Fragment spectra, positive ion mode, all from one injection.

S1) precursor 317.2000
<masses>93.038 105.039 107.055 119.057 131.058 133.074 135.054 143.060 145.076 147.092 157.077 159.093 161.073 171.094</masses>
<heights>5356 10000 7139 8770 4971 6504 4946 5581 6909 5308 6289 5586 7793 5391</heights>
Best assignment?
No formula scored well. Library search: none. RT 6.0 min.

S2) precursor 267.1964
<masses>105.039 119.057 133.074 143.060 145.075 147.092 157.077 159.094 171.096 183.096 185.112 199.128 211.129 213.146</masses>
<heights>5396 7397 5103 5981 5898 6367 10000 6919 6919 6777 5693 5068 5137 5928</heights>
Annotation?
No formula scored well. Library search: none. RT 5.8 min.

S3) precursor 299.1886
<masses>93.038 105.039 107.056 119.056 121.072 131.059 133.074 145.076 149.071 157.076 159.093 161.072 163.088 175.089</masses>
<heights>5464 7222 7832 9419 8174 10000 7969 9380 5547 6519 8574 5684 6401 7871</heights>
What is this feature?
No formula scored well. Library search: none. RT 6.0 min.

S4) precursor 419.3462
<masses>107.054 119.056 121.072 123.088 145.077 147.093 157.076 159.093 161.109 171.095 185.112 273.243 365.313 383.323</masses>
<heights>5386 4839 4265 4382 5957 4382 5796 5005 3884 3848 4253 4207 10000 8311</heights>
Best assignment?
Precursor loses 2 H2O to 383.323, 3 H2O to 365.313. No formula scored well. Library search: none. RT 5.9 min.

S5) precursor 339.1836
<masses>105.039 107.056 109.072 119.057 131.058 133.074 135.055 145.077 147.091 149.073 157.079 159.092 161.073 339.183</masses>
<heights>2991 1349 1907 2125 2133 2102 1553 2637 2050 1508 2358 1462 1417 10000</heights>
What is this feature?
No formula scored well. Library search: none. RT 5.8 min.

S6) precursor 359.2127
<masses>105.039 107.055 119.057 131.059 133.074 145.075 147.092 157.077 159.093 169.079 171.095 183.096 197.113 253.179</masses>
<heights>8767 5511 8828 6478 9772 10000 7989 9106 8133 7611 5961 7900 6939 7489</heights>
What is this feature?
No formula scored well. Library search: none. RT 5.8 min.

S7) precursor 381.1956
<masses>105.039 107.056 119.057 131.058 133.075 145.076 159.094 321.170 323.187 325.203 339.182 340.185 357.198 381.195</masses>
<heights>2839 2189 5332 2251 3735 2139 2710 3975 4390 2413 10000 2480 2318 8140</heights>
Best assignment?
No formula scored well. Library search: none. RT 5.8 min.

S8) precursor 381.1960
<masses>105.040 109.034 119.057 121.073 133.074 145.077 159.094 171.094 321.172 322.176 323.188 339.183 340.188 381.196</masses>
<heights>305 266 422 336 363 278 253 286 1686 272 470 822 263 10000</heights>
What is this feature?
No formula scored well. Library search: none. RT 5.9 min.

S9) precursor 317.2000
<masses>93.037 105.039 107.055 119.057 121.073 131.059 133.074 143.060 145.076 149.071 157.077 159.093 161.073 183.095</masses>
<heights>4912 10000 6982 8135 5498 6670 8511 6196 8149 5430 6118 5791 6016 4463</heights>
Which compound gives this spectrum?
No formula scored well. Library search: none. RT 5.8 min.

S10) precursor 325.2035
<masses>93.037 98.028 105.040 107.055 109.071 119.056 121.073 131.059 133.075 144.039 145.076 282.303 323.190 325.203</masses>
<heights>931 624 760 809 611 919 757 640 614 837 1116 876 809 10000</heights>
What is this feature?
No formula scored well. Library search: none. RT 5.9 min.

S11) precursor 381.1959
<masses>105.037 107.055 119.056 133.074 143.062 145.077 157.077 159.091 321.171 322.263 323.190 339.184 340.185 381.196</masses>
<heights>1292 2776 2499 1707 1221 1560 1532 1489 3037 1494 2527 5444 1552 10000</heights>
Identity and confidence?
Precursor loses C2H2O to 339.184. No formula scored well. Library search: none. RT 6.0 min.

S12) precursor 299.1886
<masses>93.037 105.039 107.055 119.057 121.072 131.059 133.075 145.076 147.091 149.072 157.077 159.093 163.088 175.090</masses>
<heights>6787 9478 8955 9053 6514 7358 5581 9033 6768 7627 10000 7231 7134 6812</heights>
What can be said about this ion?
No formula scored well. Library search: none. RT 5.9 min.

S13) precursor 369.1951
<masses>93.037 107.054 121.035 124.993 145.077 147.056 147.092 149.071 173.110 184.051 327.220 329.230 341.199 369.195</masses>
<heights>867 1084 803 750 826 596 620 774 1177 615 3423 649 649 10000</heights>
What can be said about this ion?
Precursor loses CO to 341.199. No formula scored well. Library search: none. RT 5.9 min.

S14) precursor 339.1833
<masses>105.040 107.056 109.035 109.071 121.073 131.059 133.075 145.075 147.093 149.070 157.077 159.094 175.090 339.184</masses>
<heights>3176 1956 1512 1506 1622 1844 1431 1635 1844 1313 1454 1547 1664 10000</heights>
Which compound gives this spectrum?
No formula scored well. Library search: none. RT 5.8 min.

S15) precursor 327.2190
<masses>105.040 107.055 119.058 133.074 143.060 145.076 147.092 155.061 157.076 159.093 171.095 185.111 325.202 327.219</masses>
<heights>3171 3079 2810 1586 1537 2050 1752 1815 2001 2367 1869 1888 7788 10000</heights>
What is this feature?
Fragments with one fitting formula: 155.061 C10H7N2+. No formula scored well. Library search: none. RT 5.9 min.

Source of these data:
Organism or sample type: Sarcophyton glaucum
MS platform: maXis
Material: soft coral tissue, dried
Genotype: clade D
Latitude and longitude as deposited: 7.27 N, 134.53 E
Extract: dichloromethane-methanol (1:1)
Method: C18 reverse phase, ESI positive, maXis
Project: Sarcophyton coral samples from Palau
Repository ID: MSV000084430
